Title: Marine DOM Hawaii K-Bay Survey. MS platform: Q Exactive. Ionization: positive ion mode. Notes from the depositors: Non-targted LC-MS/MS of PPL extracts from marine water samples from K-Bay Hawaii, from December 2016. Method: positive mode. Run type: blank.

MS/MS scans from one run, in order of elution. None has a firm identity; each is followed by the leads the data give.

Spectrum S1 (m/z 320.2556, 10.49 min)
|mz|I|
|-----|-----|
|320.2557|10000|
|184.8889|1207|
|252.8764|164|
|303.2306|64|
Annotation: The ion is C18H35NNaO2+. This ion alone may not settle the call.

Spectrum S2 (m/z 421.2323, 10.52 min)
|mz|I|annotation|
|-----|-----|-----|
|421.2325|10000|C18H39NaO7P+ precursor|
|146.9817|3691|C2H5NaO4P+|
|321.1433|3030|C12H27NaO6P+|
|380.1703|1748||
|221.0549|1216|C6H15NaO5P+|
|90.9767|630||
|381.1736|507||
|322.1461|504||
|203.0439|496|C6H13NaO4P+|
|80.9479|445||
|216.9222|407||
|158.9640|313||
|226.9515|233||
|340.1772|185||
|212.9730|182||
|141.0887|180|C6H14NaO2+|
|379.1674|160||
|95.0855|96||
|116.0530|91||
|133.0862|88||
|89.0597|87||
|380.1237|79||
Annotation: Tentatively Tri(butoxyethyl)phosphate, CCCCOCCOP(=O)(OCCOCCCC)OCCOCCCC (C18H39O7P, [M+Na]+). Class: Organic phosphoric acids and derivatives. (p = 0.61).
Ranked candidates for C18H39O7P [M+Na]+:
- Tri(butoxyethyl)phosphate, CCCCOCCOP(=O)(OCCOCCCC)OCCOCCCC: 0.66
- something else: 0.34

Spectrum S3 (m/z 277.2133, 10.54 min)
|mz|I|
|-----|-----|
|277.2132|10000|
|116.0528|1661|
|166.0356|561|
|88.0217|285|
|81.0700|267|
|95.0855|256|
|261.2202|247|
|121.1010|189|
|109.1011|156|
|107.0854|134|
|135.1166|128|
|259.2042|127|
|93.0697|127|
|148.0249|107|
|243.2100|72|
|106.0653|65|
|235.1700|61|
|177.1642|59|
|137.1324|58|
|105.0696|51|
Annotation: The ion is C16H30NaO2+. This ion alone may not settle the call.

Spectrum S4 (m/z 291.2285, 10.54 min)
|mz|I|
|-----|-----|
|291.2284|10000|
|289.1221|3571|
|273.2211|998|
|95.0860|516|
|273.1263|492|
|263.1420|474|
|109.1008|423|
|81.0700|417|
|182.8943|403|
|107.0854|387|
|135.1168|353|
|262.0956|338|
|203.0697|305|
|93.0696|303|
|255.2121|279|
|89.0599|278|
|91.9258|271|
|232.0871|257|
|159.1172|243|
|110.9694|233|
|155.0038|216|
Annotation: Fragments with one fitting formula: 109.1008 C8H13+, 95.0860 C7H11+, 89.0599 C4H9O2+, 81.0700 C6H9+.

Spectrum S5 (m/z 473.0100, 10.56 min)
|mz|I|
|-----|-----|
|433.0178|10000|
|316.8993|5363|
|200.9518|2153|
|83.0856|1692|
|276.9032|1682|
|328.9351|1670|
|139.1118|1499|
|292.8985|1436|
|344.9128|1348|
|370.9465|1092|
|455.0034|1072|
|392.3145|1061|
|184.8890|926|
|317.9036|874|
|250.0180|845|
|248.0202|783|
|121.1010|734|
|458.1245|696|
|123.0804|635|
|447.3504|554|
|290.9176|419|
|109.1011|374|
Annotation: Fragments with one fitting formula: 121.1010 C9H13+, 83.0856 C6H11+.

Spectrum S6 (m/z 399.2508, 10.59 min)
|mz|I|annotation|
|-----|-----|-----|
|199.0728|10000|C6H16O5P+|
|311.2934|8423||
|101.0961|3652|C6H13O+|
|299.1612|3481|C12H28O6P+|
|83.0857|2581|C6H11+|
|98.9842|1486|H4O4P+|
|143.0105|1461|C2H8O5P+|
|318.2407|1203||
|200.0764|1000||
|399.2536|799|C18H40O7P+ precursor|
|358.1509|663||
|359.1581|537||
|95.0855|527|C7H11+|
|300.1658|502||
|124.9997|483|C2H6O4P+|
|133.0646|442|C9H9O+|
|81.0700|421|C6H9+|
|310.3092|414||
|105.0336|245||
|85.1014|221||
|102.0995|204||
Annotation: Likely Tri(butoxyethyl)phosphate, CCCCOCCOP(=O)(OCCOCCCC)OCCOCCCC (C18H39O7P, [M+H]+). Class: Organic phosphoric acids and derivatives. (p = 0.80).
Ranked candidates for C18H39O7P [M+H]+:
- Tri(butoxyethyl)phosphate, CCCCOCCOP(=O)(OCCOCCCC)OCCOCCCC: 0.80
- something else: 0.20

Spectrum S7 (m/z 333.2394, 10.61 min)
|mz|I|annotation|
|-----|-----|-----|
|333.2396|10000|C19H34NaO3+ precursor|
|91.0543|438|C7H7+|
|92.0576|212||
|241.2714|202||
|95.0857|183|C7H11+|
|129.9872|162||
|109.1011|132|C8H13+|
|83.0492|130|C5H7O+|
|240.2690|126||
|81.0701|112|C6H9+|
|121.1011|96|C9H13+|
|128.9536|96||
Annotation: Tentatively the lipid FA 19:2;O (C19H34O3, [M+Na]+). (p = 0.58)

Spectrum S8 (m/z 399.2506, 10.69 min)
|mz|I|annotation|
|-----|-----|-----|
|199.0728|10000|C6H16O5P+|
|311.2933|7847||
|101.0961|4089|C6H13O+|
|358.1507|3989||
|299.1610|3701|C12H28O6P+|
|83.0857|2949|C6H11+|
|143.0106|1841|C2H8O5P+|
|359.1461|1768||
|98.9841|1765|H4O4P+|
|95.0855|864|C7H11+|
|200.0766|864||
|124.9998|767|C2H6O4P+|
|105.0336|704|C7H5O+|
|170.1176|673||
|300.1642|592||
|357.1460|584||
|109.1012|570|C8H13+|
|97.1011|522|C7H13+|
|81.0698|319||
|111.0440|269||
|129.0545|260||
|85.1010|257||
Annotation: Likely Tri(butoxyethyl)phosphate, CCCCOCCOP(=O)(OCCOCCCC)OCCOCCCC (C18H39O7P, [M+H]+). Class: Organic phosphoric acids and derivatives. (p = 0.82).
Ranked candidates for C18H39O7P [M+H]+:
- Tri(butoxyethyl)phosphate, CCCCOCCOP(=O)(OCCOCCCC)OCCOCCCC: 0.82
- something else: 0.18

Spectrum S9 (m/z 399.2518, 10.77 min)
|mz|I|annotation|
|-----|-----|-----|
|199.0729|10000|C6H16O5P+|
|311.2939|4590||
|358.1511|4502||
|101.0961|3831|C6H13O+|
|299.1611|3535|C12H28O6P+|
|83.0857|3323|C6H11+|
|359.1555|2050||
|98.9842|2035|H4O4P+|
|143.0105|1841|C2H8O5P+|
|95.0855|1412|C7H11+|
|133.0648|1240|C9H9O+|
|81.0700|1208|C6H9+|
|383.2973|1097||
|200.0772|1050||
|109.1011|869|C8H13+|
|318.2391|649||
|97.1013|619|C7H13+|
|89.0598|492|C4H9O2+|
|319.1690|486||
|125.0001|477|C2H6O4P+|
|128.9535|318||
|357.1482|317||
Annotation: Likely Tri(butoxyethyl)phosphate, CCCCOCCOP(=O)(OCCOCCCC)OCCOCCCC (C18H39O7P, [M+H]+). (p = 0.80).
Ranked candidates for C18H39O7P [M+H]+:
- Tri(butoxyethyl)phosphate, CCCCOCCOP(=O)(OCCOCCCC)OCCOCCCC: 0.80
- something else: 0.20

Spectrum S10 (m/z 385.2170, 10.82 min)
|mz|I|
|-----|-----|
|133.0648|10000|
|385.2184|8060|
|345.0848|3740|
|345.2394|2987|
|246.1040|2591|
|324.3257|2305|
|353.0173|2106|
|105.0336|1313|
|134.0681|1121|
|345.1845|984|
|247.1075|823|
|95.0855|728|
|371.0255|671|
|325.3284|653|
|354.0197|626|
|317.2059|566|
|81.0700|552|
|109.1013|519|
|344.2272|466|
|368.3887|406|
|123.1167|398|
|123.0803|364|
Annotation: Fragments with one fitting formula: 109.1013 C8H13+, 95.0855 C7H11+, 81.0700 C6H9+.

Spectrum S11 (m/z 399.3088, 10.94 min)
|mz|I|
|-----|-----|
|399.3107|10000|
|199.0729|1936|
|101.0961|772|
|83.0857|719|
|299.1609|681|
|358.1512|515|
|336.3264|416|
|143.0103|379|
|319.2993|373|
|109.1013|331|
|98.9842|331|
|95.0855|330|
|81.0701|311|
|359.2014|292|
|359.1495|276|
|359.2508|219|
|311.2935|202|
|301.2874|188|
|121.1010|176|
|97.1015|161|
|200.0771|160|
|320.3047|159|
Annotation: The ion is C21H44NaO5+. This ion alone may not settle the call.

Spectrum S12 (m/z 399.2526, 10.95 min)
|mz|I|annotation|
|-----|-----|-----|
|199.0729|10000|C6H16O5P+|
|101.0961|3430|C6H13O+|
|358.1500|3366||
|83.0857|2923|C6H11+|
|299.1612|2898|C12H28O6P+|
|143.0104|1850|C2H8O5P+|
|359.1480|1644||
|98.9842|1475|H4O4P+|
|359.2557|979||
|336.3262|962||
|319.2994|884||
|95.0854|875|C7H11+|
|311.2955|767||
|109.1014|758|C8H13+|
|81.0701|631|C6H9+|
|200.0777|600||
|357.1488|600||
|125.0002|584|C2H6O4P+|
|123.1171|558|C9H15+|
|300.1660|290||
Annotation: Likely Tri(butoxyethyl)phosphate, CCCCOCCOP(=O)(OCCOCCCC)OCCOCCCC (C18H39O7P, [M+H]+). (p = 0.82).
Ranked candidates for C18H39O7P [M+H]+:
- Tri(butoxyethyl)phosphate, CCCCOCCOP(=O)(OCCOCCCC)OCCOCCCC: 0.82
- something else: 0.18

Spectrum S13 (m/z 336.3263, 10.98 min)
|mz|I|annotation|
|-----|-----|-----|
|89.0597|10000||
|95.0856|9551|C7H11+|
|109.1012|7202|C8H13+|
|151.0965|6499||
|81.0700|6289|C6H9+|
|319.2982|5781|C22H39O+ (NH3 lost)|
|83.0858|5444|C6H11+|
|97.1012|4526|C7H13+|
|123.1168|4072|C9H15+|
|85.1013|4060|C6H13+|
|121.1009|3953|C9H13+|
|301.2868|3032||
|93.0698|2827|C7H9+|
|133.0858|2795||
|137.1326|2717|C10H17+|
|336.3273|2690|C22H42NO+ precursor|
|107.0855|2583|C8H11+|
|149.1327|2454|C11H17+|
|135.1165|2316|C10H15+|
|147.1167|2224|C11H15+|
|161.1324|1956|C12H17+|
|319.2617|1951||
Annotation: Best ion formula, uncertain: C22H42NO+. (p = 0.87)

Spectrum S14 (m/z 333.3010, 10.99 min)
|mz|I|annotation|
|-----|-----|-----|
|89.0598|10000||
|151.0965|4712|C6H15O4+|
|85.1013|2405|C6H13+|
|133.0859|1738||
|129.9877|618||
|81.0701|470|C6H9+|
|95.0856|442|C7H11+|
|83.0856|431|C6H11+|
|107.0704|413|C4H11O3+|
|97.1011|344||
|90.0632|215||
|152.1001|206||
|91.0543|206||
|109.1012|201||
Annotation: Tentatively 2-[2-(2-tridecoxyethoxy)ethoxy]ethanol, CCCCCCCCCCCCCOCCOCCOCCO or a related isomer (C19H40O4, [M+H]+). (p = 0.62).
Ranked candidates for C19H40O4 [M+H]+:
- 2-[2-(2-tridecoxyethoxy)ethoxy]ethanol, CCCCCCCCCCCCCOCCOCCOCCO: 0.62
- 2-[2-[2-(11-methyldodecoxy)ethoxy]ethoxy]ethanol, CC(C)CCCCCCCCCCOCCOCCOCCO: 0.04
- something else: 0.34

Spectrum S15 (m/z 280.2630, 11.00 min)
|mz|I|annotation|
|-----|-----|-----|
|95.0856|10000|C7H11+|
|81.0701|8901|C6H9+|
|263.2367|7993|C18H31O+ (NH3 lost)|
|109.1012|7534|C8H13+|
|245.2264|6919|C18H29+ (H2O + NH3 lost)|
|83.0857|6060|C6H11+|
|280.2628|5786|C18H34NO+ precursor|
|97.1013|4829|C7H13+|
|123.1168|3425|C9H15+|
|133.1011|3127|C10H13+|
|121.1012|2739|C9H13+|
|147.1168|2612|C11H15+|
|161.1324|2430||
|149.1326|2391|C11H17+|
|93.0700|2355|C7H9+|
|264.2400|2312||
|135.1168|2227|C10H15+|
|114.0914|2153|C6H12NO+|
|107.0856|2101|C8H11+|
|119.0855|2020|C9H11+|
|175.1479|1860||
|137.1324|1841|C10H17+|
Annotation: Likely the lipid FA 18:2 amide (C18H33NO, [M+H]+). (p = 0.79)

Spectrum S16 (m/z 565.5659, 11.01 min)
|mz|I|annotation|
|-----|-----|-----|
|282.2779|10000|C18H36NO+|
|310.3087|9590|C20H40NO+|
|281.2946|3235|C18H37N2+|
|309.3257|2932|C20H41N2+|
|327.3364|2278|C20H43N2O+|
|311.3128|2184||
|283.2820|2178||
|299.3047|2103|C18H39N2O+|
|565.5677|1207|C36H73N2O2+ precursor|
|328.3411|617||
|300.3085|578||
Annotation: [M+H]+ of C36H72N2O2; probably N-[2-(hexadecanoylamino)ethyl]octadecanamide, CCCCCCCCCCCCCCCCCC(=O)NCCNC(=O)CCCCCCCCCCCCCCC or a near isomer. Class: Fatty Acyls. (p = 0.73).
Ranked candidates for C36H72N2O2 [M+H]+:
- N-[2-(hexadecanoylamino)ethyl]octadecanamide, CCCCCCCCCCCCCCCCCC(=O)NCCNC(=O)CCCCCCCCCCCCCCC: 0.73
- something else: 0.27

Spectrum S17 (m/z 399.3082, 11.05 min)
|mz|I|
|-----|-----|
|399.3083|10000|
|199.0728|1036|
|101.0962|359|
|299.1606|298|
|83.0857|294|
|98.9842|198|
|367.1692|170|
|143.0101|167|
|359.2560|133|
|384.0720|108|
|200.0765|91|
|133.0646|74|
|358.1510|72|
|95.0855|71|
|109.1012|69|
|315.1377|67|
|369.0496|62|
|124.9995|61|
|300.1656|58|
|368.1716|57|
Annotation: The ion is C21H44NaO5+. This ion alone may not settle the call.

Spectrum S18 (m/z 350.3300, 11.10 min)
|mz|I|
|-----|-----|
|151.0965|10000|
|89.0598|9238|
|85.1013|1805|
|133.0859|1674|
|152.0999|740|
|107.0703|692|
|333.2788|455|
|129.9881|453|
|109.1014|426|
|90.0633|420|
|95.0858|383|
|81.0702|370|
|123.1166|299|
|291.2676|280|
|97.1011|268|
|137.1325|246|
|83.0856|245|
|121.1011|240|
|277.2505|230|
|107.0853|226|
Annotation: Fragments with one fitting formula: 107.0703 C4H11O3+, 89.0598 C4H9O2+, 85.1013 C6H13+.

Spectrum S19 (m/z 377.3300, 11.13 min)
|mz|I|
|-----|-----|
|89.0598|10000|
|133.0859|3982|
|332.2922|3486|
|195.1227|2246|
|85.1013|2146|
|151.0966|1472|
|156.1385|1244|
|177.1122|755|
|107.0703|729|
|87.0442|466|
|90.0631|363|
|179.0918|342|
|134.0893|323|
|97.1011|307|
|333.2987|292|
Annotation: Fragments with one fitting formula: 156.1385 C9H18NO+, 107.0703 C4H11O3+, 89.0598 C4H9O2+, 85.1013 C6H13+.

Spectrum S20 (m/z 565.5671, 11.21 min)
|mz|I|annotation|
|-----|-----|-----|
|282.2779|10000|C18H36NO+|
|310.3088|9536|C20H40NO+|
|226.9517|3655||
|281.2946|3333|C18H37N2+|
|309.3256|3071|C20H41N2+|
|299.3048|2822|C18H39N2O+|
|311.3131|2646||
|283.2820|2346||
|327.3367|2273|C20H43N2O+|
|158.9642|2020||
|90.9767|1761||
|565.5659|1372|C36H73N2O2+ precursor|
|328.3396|560||
|300.3086|545||
|87.0442|508|C4H7O2+|
|362.9258|264||
Annotation: [M+H]+ of C36H72N2O2; probably N-[2-(hexadecanoylamino)ethyl]octadecanamide, CCCCCCCCCCCCCCCCCC(=O)NCCNC(=O)CCCCCCCCCCCCCCC or a near isomer. (p = 0.72).
Ranked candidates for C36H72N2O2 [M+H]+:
- N-[2-(hexadecanoylamino)ethyl]octadecanamide, CCCCCCCCCCCCCCCCCC(=O)NCCNC(=O)CCCCCCCCCCCCCCC: 0.72
- something else: 0.28

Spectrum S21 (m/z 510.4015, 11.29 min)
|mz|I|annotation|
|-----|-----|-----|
|89.0598|10000|C4H9O2+|
|133.0859|6128|C6H13O3+|
|283.1749|3696|C12H27O7+|
|443.2038|3301||
|85.1013|2306|C6H13+|
|177.1117|1899|C8H17O4+|
|465.3777|1848|C25H53O7+ (CH3NO lost)|
|510.3995|1014|C26H56NO8+ precursor|
|466.3825|911||
|447.3466|830||
|284.1768|765||
|87.0441|750|C4H7O2+|
|195.1228|439|C8H19O5+|
|239.1484|397||
|271.2640|341||
|254.2463|307||
|117.0908|300||
|117.0544|275||
|266.1852|270||
|99.1160|262||
|97.1013|255||
|385.1764|241||
Annotation: Ion C26H56NO8+, likely [M+NH4]+ of C26H52O8; structure open. (p = 0.73)

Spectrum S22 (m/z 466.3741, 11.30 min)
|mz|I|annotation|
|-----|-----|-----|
|89.0598|10000||
|133.0859|5850||
|239.1489|4377|C10H23O6+|
|421.3526|2438|C23H49O6+ (CH3NO lost)|
|85.1013|1970|C6H13+|
|198.9647|1937||
|355.0804|1865||
|311.0894|1144||
|177.1124|1143||
|422.3558|942||
|242.9541|931||
|240.1531|683||
|149.0237|614||
|195.1231|500|C8H19O5+|
|151.0968|479|C6H15O4+|
|447.3507|439||
|90.0631|414||
|385.1801|383||
|134.0894|374||
|111.1170|242||
|271.2643|240||
|177.0910|236||
Annotation: Ion C24H52NO7+, likely [M+NH4]+ of C24H48O7; structure open. This scan alone may not settle the call. (p = 0.91)
